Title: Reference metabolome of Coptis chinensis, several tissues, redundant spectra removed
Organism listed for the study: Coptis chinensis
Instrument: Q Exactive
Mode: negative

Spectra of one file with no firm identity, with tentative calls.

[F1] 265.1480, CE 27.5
96.9601:72 [HO4S- loss of C12H24]
265.1481:100 [C12H25O4S- precursor]
Result: Dodecyl sulfate, CCCCCCCCCCCCOS(=O)(=O)O or a close isomer (C12H26O4S, [M-H]-).
Structure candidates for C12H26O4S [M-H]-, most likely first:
- Dodecyl sulfate, CCCCCCCCCCCCOS(=O)(=O)O: 0.91
- other: 0.09

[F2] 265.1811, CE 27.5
59.0138:19 [C2H3O2-]
71.0502:5 [C4H7O- loss of C12H18O2]
78.9590:100
96.9600:9
163.1489:3
203.1803:10 [C15H23- loss of CH2O3]
207.1390:71 [C13H19O2- loss of C3H6O]
221.1542:20 [C14H21O2- loss of C2H4O]
247.1704:59 [C16H23O2- loss of H2O]
265.1813:89 [C16H25O3- precursor]
Result: Ion formula C16H25O3-; adduct and structure open. Likely class: Fatty Acyls.

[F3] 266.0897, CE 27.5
134.0473:100 [C5H4N5- deprotonated adenine]
266.0875:7 [C10H12N5O4- precursor]
Result: Likely Adenosine, Nc1ncnc2c1ncn2C1OC(CO)C(O)C1O (C10H13N5O4, [M-H]-).
Structure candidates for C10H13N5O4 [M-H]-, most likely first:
- Adenosine, Nc1ncnc2c1ncn2C1OC(CO)C(O)C1O: 0.78
- other: 0.22

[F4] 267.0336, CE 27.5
72.9931:93 [C2HO3- loss of C10H10O2S]
137.0440:28 [C8H9S- loss of C4H2O5]
178.0098:66 [C9H6O2S-•]
187.9938:47
189.0016:58
195.0668:26 [C10H11O4- loss of C2OS]
233.9991:26 [C11H6O4S-•]
249.0228:91 [C12H9O4S- loss of H2O]
249.0770:65
267.0334:100 [C12H11O5S- precursor]
Result: Best ion formula, uncertain: C12H11O5S-.

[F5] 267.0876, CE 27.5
134.0374:100 [C8H6O2-•]
149.0608:55 [C9H9O2- loss of C4H6O4]
192.0429:5
267.0880:34 [C13H15O6- precursor]
Result: [M-H]- of C13H16O6; best candidate, uncertain: COc1cc(C=CC(=O)O)ccc1OCC(O)CO.
Structure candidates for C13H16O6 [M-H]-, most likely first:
- COc1cc(C=CC(=O)O)ccc1OCC(O)CO: 0.68
- 1-feruloyl-glycerol, COc1cc(C=CC(=O)OCC(O)CO)ccc1O: 0.03
- other: 0.29

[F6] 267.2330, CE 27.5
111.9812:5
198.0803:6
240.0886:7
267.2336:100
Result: Ion formula C17H31O2-; adduct and structure open.

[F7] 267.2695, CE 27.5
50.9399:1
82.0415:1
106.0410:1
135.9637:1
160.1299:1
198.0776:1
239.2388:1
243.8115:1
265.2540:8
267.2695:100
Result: Likely formula C18H36O ([M-H]-, ion C18H35O-).

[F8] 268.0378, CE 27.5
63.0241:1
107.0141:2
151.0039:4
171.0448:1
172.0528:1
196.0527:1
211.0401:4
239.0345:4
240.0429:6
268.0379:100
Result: Neutral losses: CO to 240.0429. Small ions: 63.0241 C5H3-.

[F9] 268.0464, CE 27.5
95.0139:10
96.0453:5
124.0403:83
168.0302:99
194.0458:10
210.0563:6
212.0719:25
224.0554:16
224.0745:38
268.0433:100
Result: Small ions: 124.0403 C6H6NO2-, 95.0139 C5H3O2-.

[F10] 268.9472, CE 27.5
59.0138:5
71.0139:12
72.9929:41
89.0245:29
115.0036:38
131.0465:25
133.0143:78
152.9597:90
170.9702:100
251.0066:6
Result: Neutral losses: H3PO4 to 170.9702. Small ions: 59.0138 C2H3O2-.

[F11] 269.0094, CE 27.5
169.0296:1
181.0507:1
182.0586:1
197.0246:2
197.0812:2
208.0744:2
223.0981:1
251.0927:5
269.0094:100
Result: Best ion formula, uncertain: C14H5O6-.

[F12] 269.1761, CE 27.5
57.0345:14 [C3H5O-]
166.9107:3
167.1443:40 [C11H19O- loss of C4H6O3]
211.1340:50 [C12H19O3- loss of C3H6O]
213.1496:8 [C12H21O3- loss of C3H4O]
226.9324:10
229.1444:33 [C12H21O4- loss of C3H4]
241.1811:100 [C14H25O3- loss of CO]
269.1760:94 [C15H25O4- precursor]
Result: Tentatively 12-oxo-12-prop-2-enoxydodecanoic acid, C=CCOC(=O)CCCCCCCCCCC(=O)O or a related isomer (C15H26O4, [M-H]-).
Structure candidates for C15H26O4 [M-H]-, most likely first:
- 12-oxo-12-prop-2-enoxydodecanoic acid, C=CCOC(=O)CCCCCCCCCCC(=O)O: 0.64
- CCC(=O)C(=O)CCCCCCCCCCC(=O)O (in silico): 0.03
- other: 0.33

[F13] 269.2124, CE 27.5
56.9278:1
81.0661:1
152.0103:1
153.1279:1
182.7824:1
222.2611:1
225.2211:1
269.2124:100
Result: Ion formula C16H29O3-; adduct and structure open.

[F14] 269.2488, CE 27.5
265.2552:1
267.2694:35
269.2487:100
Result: Ion formula C17H33O2-; adduct and structure open.

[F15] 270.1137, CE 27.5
162.0560:100 [C9H8NO2- loss of C7H8O]
255.0665:4
270.1138:11 [C16H16NO3- precursor]
Result: Tentatively Higenamine, Oc1ccc(CC2NCCc3cc(O)c(O)cc32)cc1 or a related isomer (C16H17NO3, [M-H]-).
Structure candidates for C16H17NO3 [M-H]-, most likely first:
- Higenamine, Oc1ccc(CC2NCCc3cc(O)c(O)cc32)cc1: 0.49
- other: 0.51

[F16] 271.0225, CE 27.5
78.9590:25 [O3P- loss of C7H12O6]
96.9695:100 [H2O4P- loss of C7H10O5]
Result: Likely formula C7H13O9P ([M-H]-, ion C7H12O9P-).

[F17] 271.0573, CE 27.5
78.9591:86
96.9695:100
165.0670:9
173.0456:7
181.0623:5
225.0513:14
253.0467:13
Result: Neutral losses: H2O to 253.0467, CH2O2 to 225.0513.

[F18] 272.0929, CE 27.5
94.0298:33 [C5H4NO- loss of C10H10O3]
124.0404:100 [C6H6NO2- loss of C9H8O2]
272.0941:4 [C15H14NO4- precursor]
Result: Best ion formula, uncertain: C15H14NO4-.

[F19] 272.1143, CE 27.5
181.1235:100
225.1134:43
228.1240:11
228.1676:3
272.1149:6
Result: Formula candidates: C12H18NO6- (score 0.71, explains 56%). Top candidate: [M-H]- of C12H19NO6. Assuming C12H18NO6-: main product ions: 228.1240 C11H18NO4-, 181.1235 C11H17O2-. Neutral losses: CO2 to 228.1240.

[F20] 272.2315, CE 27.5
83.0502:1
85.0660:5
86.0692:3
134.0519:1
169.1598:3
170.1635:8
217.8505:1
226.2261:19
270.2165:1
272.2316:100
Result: Neutral losses: CH2O2 to 226.2261.

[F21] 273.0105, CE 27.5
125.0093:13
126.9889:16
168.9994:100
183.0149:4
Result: Formula candidates: C7H13O7S2- (score 0.09, explains 81%).

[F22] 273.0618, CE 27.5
59.0139:5 [C2H3O2-]
71.0137:7 [C3H3O2-]
73.0295:5 [C3H5O2-]
75.0088:5 [C2H3O3- loss of C9H10O5]
83.0138:60 [C4H3O2- loss of C7H10O6]
101.0244:6 [C4H5O3- loss of C7H8O5]
110.0009:13
111.0088:100 [C5H3O3- loss of C6H10O5]
161.0459:8 [C6H9O5- loss of C5H4O3]
273.0624:49 [C11H13O8- precursor]
Result: Tentatively Erigeroside, O=c1ccocc1OC1OC(CO)C(O)C(O)C1O or a related isomer (C11H14O8, [M-H]-). Likely class: Organooxygen compounds.
Structure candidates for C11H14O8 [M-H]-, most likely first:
- Erigeroside, O=c1ccocc1OC1OC(CO)C(O)C(O)C1O: 0.36
- other: 0.64

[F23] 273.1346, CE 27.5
59.0138:5 [C2H3O2-]
167.1441:33 [C11H19O- loss of C2H2O5]
183.1394:6 [C11H19O2- loss of C2H2O4]
211.1341:88 [C12H19O3- loss of CH2O3]
213.1142:5 [C11H17O4- loss of C2H4O2]
229.0508:20
229.1445:39 [C12H21O4- loss of CO2]
255.1240:84 [C13H19O5- loss of H2O]
273.1349:100 [C13H21O6- precursor]
Result: Likely formula C13H22O6 ([M-H]-, ion C13H21O6-).

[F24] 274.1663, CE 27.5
72.9930:17 [C2HO3-]
75.0087:76 [C2H3O3- loss of C11H21NO2]
198.1506:6 [C11H20NO2- loss of C2H4O3]
274.1662:100 [C13H24NO5- precursor]
Result: Likely formula C13H25NO5 ([M-H]-, ion C13H24NO5-).

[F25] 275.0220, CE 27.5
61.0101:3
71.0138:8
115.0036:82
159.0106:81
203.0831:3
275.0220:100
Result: Small ions: 115.0036 C4H3O4-, 71.0138 C3H3O2-.

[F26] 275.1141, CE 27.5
59.0138:22 [C2H3O2-]
103.0037:12 [C3H3O4- loss of C9H16O3]
125.0970:8 [C8H13O- loss of C4H6O6]
151.1131:9 [C10H15O- loss of C2H4O6]
169.1235:100 [C10H17O2- loss of C2H2O5]
171.1028:99 [C9H15O3- loss of C3H4O4]
187.0974:11 [C9H15O4- loss of C3H4O3]
213.1134:34 [C11H17O4- loss of CH2O3]
231.1239:71 [C11H19O5- loss of CO2]
275.1141:12 [C12H19O7- precursor]
Result: Best ion formula, uncertain: C12H19O7-.

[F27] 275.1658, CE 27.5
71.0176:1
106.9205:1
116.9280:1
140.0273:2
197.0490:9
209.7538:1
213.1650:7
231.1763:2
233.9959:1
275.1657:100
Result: Best ion formula, uncertain: C17H23O3-.

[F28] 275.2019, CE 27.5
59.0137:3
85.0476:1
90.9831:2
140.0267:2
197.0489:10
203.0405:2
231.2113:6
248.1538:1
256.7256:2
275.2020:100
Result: Neutral losses: CO2 to 231.2113. Small ions: 59.0137 C2H3O2-.

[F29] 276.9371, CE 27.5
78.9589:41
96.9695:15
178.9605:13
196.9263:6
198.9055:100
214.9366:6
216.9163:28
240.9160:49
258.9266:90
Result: Likely inorganic or metal-containing ion.

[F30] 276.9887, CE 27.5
78.9591:93 [O3P- loss of C5H11O6P]
96.9696:39 [H2O4P- loss of C5H9O5P]
146.0824:6
158.9255:4 [HO6P2- loss of C5H10O3]
179.0114:12 [C5H8O5P- loss of H3PO4]
276.9886:100 [C5H11O9P2- precursor]
Result: [M-H]- of C5H12O9P2; probably 3-Methyl-1,2,3,4-tetrahydroxybutane-1,3-cyclic bisphosphate, CC1(CO)OP(=O)(O)OP(=O)(O)OCC1O or a near isomer.
Structure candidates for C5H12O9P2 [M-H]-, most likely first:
- 3-Methyl-1,2,3,4-tetrahydroxybutane-1,3-cyclic bisphosphate, CC1(CO)OP(=O)(O)OP(=O)(O)OCC1O: 0.27
- [2-(phosphonooxymethyl)oxolan-3-yl] dihydrogen phosphate, O=P(O)(O)OCC1OCCC1OP(=O)(O)O: 0.15
- other: 0.58
